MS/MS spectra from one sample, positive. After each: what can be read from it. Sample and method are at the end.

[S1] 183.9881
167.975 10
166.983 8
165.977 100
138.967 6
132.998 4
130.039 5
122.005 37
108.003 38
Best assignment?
Tentatively 2-hydroxysulfanyl-1,3-benzothiazole, OSc1nc2ccccc2s1 (C7H5NOS2, [M+H]+). Estimated probability 0.60. Elutes at 4.1 min.
Fragment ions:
  108.003 C6H4S+•
  122.005 C6H4NS+ (loss of CH2OS)
  165.977 C7H4NS2+ (loss of H2O)
Possible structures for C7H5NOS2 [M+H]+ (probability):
  2-hydroxysulfanyl-1,3-benzothiazole, OSc1nc2ccccc2s1 (0.60)
  not listed (0.40)

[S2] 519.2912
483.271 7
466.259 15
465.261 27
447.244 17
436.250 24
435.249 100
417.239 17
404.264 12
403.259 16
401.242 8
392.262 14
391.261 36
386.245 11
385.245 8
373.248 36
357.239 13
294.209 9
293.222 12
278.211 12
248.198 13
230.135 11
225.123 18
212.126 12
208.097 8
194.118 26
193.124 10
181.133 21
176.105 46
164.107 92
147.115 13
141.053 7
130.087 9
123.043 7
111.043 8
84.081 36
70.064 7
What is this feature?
Best ion formula, uncertain: C24H43N2O10+. Estimated probability 0.69. Elutes at 4.2 min.
Fragment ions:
  70.064 C4H8N+
  84.081 C5H10N+
  111.043 C6H7O2+
  123.043 C7H7O2+
  130.087 C6H12NO2+
  164.107 C10H14NO+
  181.133 C10H17N2O+
  194.118 C11H16NO2+
  208.097 C11H14NO3+
  225.123 C11H17N2O3+
  278.211 C17H28NO2+
  293.222 C17H29N2O2+
  357.239 C18H33N2O5+
  373.248 C22H33N2O3+
  401.242 C23H33N2O4+
  403.259 C23H35N2O4+
  404.264 C20H38NO7+
  417.239 C23H33N2O5+
  435.249 C23H35N2O6+ (loss of CH8O4)
  447.244 C21H37NO9+•
  483.271 C24H39N2O8+ (loss of 2 H2O)

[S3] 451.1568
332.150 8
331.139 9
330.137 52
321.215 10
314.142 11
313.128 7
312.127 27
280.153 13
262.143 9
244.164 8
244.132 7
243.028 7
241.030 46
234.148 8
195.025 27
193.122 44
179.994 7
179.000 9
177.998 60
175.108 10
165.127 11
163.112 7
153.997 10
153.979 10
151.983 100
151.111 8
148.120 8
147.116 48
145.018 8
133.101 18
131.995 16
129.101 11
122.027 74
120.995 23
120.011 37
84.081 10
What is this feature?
Low-mass fragments fit 165.127 C11H17O+, 151.111 C10H15O+, 147.116 C11H15+, 133.101 C10H13+, 84.081 C5H10N+. Elutes at 4.2 min.

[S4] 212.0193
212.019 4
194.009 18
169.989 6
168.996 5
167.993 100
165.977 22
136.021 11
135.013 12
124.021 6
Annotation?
Likely 2-(1,3-benzothiazol-2-ylsulfanyl)ethanol, OCCSc1nc2ccccc2s1 (C9H9NOS2, [M+H]+). Likely class: Benzothiazoles. Estimated probability 0.73. Elutes at 4.3 min.
Fragment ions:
  124.021 C6H6NS+ (loss of C3H4OS)
  135.013 C7H5NS+•
  136.021 C7H6NS+ (loss of C2H4OS)
  165.977 C7H4NS2+ (loss of C2H6O)
  167.993 C7H6NS2+ (loss of C2H4O)
  194.009 C9H8NS2+ (loss of H2O)
  212.019 C9H10NOS2+ precursor
Possible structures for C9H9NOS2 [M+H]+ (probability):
  2-(1,3-benzothiazol-2-ylsulfanyl)ethanol, OCCSc1nc2ccccc2s1 (0.73)
  1-(1,3-benzothiazol-2-ylsulfanyl)ethanol, CC(O)Sc1nc2ccccc2s1 (0.03)
  2-(2,1-benzothiazol-3-ylsulfanyl)ethanol, OCCSc1snc2ccccc12 (0.03)
  not listed (0.21)

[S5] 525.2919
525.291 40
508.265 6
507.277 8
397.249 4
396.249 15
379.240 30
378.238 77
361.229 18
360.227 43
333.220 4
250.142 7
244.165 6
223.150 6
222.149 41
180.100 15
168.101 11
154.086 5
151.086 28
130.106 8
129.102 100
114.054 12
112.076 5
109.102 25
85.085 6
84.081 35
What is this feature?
Neutral losses: C5H7NO3 to 396.249. Low-mass fragments fit 154.086 C8H12NO2+, 151.086 C8H11N2O+, 114.054 C5H8NO2+, 84.081 C5H10N+. Formula candidates: C26H37N8O4+ (score 0.08, explains 80%). Elutes at 4.3 min.

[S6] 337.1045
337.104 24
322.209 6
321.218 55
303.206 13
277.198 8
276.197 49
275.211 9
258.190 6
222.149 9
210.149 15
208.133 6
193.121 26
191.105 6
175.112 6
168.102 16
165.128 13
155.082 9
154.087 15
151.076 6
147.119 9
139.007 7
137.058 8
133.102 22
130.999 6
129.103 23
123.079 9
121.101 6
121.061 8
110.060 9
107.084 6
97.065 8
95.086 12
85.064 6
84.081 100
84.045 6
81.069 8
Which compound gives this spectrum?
Low-mass fragments fit 168.102 C9H14NO2+, 121.101 C9H13+, 110.060 C6H8NO+, 97.065 C6H9O+, 95.086 C7H11+, 84.081 C5H10N+, 84.045 C4H6NO+, 81.069 C6H9+. Elutes at 4.4 min.

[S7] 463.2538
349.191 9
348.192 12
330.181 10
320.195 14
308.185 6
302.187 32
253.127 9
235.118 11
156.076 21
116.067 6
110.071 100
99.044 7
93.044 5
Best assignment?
Ion C23H35N4O6+, likely [M+H]+ of C23H34N4O6; structure open. Likely class: Carboxylic acids and derivatives. Estimated probability 0.78. Elutes at 4.4 min.
Fragment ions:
  93.044 C5H5N2+
  99.044 C5H7O2+
  110.071 C5H8N3+
  156.076 C6H10N3O2+
  235.118 C11H15N4O2+
  302.187 C19H26O3+•
  308.185 C17H26NO4+
  320.195 C17H26N3O3+
  330.181 C18H24N3O3+
  348.192 C18H26N3O4+
  349.191 C22H25N2O2+

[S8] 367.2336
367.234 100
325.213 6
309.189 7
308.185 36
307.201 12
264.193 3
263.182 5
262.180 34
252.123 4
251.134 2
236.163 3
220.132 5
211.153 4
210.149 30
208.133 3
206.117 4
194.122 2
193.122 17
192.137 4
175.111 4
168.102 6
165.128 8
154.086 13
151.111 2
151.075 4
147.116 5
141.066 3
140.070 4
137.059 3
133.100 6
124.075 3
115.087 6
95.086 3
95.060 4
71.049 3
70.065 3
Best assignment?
Low-mass fragments fit 168.102 C9H14NO2+, 165.128 C11H17O+, 147.116 C11H15+, 141.066 C6H9N2O2+, 115.087 C5H11N2O+, 95.086 C7H11+, 95.060 C5H7N2+, 71.049 C4H7O+, 70.065 C4H8N+. Formula candidates: C18H31N4O4+ (score 0.29, explains 88%). Elutes at 4.4 min.

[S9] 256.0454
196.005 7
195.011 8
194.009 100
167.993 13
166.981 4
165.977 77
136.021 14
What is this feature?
Likely 2-[2-(1,3-benzothiazol-2-ylsulfanyl)ethoxy]ethanol, OCCOCCSc1nc2ccccc2s1 (C11H13NO2S2, [M+H]+). Likely class: Benzothiazoles. Estimated probability 0.79. Elutes at 4.5 min.
Fragment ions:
  136.021 C7H6NS+
  165.977 C7H4NS2+ (loss of C4H10O2)
  167.993 C7H6NS2+ (loss of C4H8O2)
  194.009 C9H8NS2+ (loss of C2H6O2)
Possible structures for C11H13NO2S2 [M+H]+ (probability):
  2-[2-(1,3-benzothiazol-2-ylsulfanyl)ethoxy]ethanol, OCCOCCSc1nc2ccccc2s1 (0.79)
  not listed (0.21)

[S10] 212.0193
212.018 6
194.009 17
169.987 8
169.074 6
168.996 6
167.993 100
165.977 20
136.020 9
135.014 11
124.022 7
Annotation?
Likely 2-(1,3-benzothiazol-2-ylsulfanyl)ethanol, OCCSc1nc2ccccc2s1 (C9H9NOS2, [M+H]+). Likely class: Benzothiazoles. Estimated probability 0.73. Elutes at 4.8 min.
Fragment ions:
  124.022 C6H6NS+ (loss of C3H4OS)
  135.014 C7H5NS+•
  165.977 C7H4NS2+ (loss of C2H6O)
  167.993 C7H6NS2+ (loss of C2H4O)
  194.009 C9H8NS2+ (loss of H2O)
  212.018 C9H10NOS2+ precursor
Possible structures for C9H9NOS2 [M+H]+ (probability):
  2-(1,3-benzothiazol-2-ylsulfanyl)ethanol, OCCSc1nc2ccccc2s1 (0.73)
  1-(1,3-benzothiazol-2-ylsulfanyl)ethanol, CC(O)Sc1nc2ccccc2s1 (0.03)
  2-(2,1-benzothiazol-3-ylsulfanyl)ethanol, OCCSc1snc2ccccc12 (0.03)
  not listed (0.21)

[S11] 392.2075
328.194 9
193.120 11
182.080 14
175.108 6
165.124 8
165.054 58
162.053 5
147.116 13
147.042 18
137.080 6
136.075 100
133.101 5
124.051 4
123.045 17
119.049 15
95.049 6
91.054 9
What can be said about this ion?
Low-mass fragments fit 95.049 C6H7O+, 91.054 C7H7+. Elutes at 5.0 min.

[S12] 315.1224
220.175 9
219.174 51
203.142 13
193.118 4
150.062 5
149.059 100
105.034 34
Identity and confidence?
Likely Diethylene glycol dibenzoate, O=C(OCCOCCOC(=O)c1ccccc1)c1ccccc1 (C18H18O5, [M+H]+). Likely class: Benzene and substituted derivatives. Estimated probability 0.72. Elutes at 5.3 min.
Fragment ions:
  105.034 C7H5O+ benzoyl
  149.059 C9H9O2+
Possible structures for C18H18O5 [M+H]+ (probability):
  Diethylene glycol dibenzoate, O=C(OCCOCCOC(=O)c1ccccc1)c1ccccc1 (0.72)
  not listed (0.28)

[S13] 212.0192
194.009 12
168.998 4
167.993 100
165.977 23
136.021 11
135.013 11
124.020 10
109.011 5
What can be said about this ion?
Likely 2-(1,3-benzothiazol-2-ylsulfanyl)ethanol, OCCSc1nc2ccccc2s1 (C9H9NOS2, [M+H]+). Likely class: Benzothiazoles. Estimated probability 0.73. Elutes at 5.4 min.
Fragment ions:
  109.011 C6H5S+
  135.013 C7H5NS+•
  136.021 C7H6NS+ (loss of C2H4OS)
  165.977 C7H4NS2+ (loss of C2H6O)
  167.993 C7H6NS2+ (loss of C2H4O)
  194.009 C9H8NS2+ (loss of H2O)
Possible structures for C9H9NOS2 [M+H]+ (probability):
  2-(1,3-benzothiazol-2-ylsulfanyl)ethanol, OCCSc1nc2ccccc2s1 (0.73)
  1-(1,3-benzothiazol-2-ylsulfanyl)ethanol, CC(O)Sc1nc2ccccc2s1 (0.03)
  2-(2,1-benzothiazol-3-ylsulfanyl)ethanol, OCCSc1snc2ccccc12 (0.03)
  not listed (0.21)

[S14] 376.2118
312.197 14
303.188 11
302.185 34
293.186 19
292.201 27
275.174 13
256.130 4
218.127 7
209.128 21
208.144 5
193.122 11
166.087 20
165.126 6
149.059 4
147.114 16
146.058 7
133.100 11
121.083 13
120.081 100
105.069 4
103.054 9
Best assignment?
Ion C21H30NO5+, likely [M+H]+ of C21H29NO5; structure open. Likely class: Carboxylic acids and derivatives. This scan alone may not settle the call. Estimated probability 0.89. Elutes at 5.5 min.
Fragment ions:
  103.054 C8H7+
  105.069 C8H9+
  120.081 C8H10N+
  133.100 C10H13+
  149.059 C9H9O2+
  166.087 C9H12NO2+
  193.122 C12H17O2+
  292.201 C18H28O3+•

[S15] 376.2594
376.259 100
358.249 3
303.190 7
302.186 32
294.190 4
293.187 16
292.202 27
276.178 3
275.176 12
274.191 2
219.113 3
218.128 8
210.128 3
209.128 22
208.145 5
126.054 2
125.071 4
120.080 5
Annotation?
Likely CC(C)(C)C(=O)Nc1cc(NC(=O)C(C)(C)C)cc(NC(=O)C(C)(C)C)c1 (C21H33N3O3, [M+H]+). Likely class: Benzene and substituted derivatives. Estimated probability 0.70. Elutes at 5.6 min.
Fragment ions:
  120.080 C8H10N+
  125.071 C6H9N2O+
  126.054 C6H8NO2+
  208.145 C11H18N3O+
  209.128 C11H17N2O2+
  218.128 C12H16N3O+
  219.113 C12H15N2O2+
  274.191 C16H24N3O+
  275.176 C16H23N2O2+
  292.202 C16H26N3O2+ (loss of C5H8O)
  293.187 C19H23N3+•
  302.186 C17H24N3O2+ (loss of C4H10O)
  358.249 C21H32N3O2+ (loss of H2O)
  376.259 C21H34N3O3+ precursor
Possible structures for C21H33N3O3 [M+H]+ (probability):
  CC(C)(C)C(=O)Nc1cc(NC(=O)C(C)(C)C)cc(NC(=O)C(C)(C)C)c1 (0.70)
  not listed (0.30)

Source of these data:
Species: Homo sapiens
Acquired on: maXis
Clinical group: preterm infant
Method: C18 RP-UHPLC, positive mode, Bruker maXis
Material: milk feed
Data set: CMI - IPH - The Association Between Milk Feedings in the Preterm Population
